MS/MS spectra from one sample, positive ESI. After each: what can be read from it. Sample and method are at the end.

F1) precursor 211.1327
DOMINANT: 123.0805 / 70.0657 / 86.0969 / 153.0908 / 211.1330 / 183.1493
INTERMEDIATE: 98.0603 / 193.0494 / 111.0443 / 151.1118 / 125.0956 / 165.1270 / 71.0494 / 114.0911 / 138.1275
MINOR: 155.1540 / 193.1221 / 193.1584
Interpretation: Neutral losses: CH2O2 to 165.1270, C2H4O2 to 151.1118. Fragments with one fitting formula: 151.1118 C10H15O+, 138.1275 C9H16N+, 123.0805 C8H11O+, 111.0443 C6H7O2+, 86.0969 C5H12N+, 71.0494 C4H7O+. Possible markers: 86.0969 (leucine or isoleucine immonium). It comes off at 187 s.

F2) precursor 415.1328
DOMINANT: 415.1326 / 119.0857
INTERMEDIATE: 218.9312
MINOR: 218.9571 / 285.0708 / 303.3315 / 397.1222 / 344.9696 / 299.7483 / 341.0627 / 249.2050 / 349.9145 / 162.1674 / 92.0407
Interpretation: Formula candidates: C29H19O3+ (score 0.72, explains 37%). Fragments with one fitting formula: 119.0857 C9H11+. It comes off at 187 s.

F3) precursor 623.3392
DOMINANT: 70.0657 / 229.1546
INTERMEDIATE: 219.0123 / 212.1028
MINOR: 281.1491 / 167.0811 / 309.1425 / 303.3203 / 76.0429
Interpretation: Best ion formula, uncertain: C29H47N6O9+. Confidence 0.81. It comes off at 187 s.
Peak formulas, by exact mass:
229.1546 C11H21N2O3+
219.0123 C5H5N3O7+•
212.1028 C9H14N3O3+
167.0811 C8H11N2O2+
70.0657 C4H8N+

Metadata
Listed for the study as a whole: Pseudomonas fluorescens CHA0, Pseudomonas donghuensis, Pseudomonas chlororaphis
Acquired on: Q Exactive HF
Preparation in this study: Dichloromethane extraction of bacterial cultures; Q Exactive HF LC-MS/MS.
This injection: extract: dichloromethane
Project: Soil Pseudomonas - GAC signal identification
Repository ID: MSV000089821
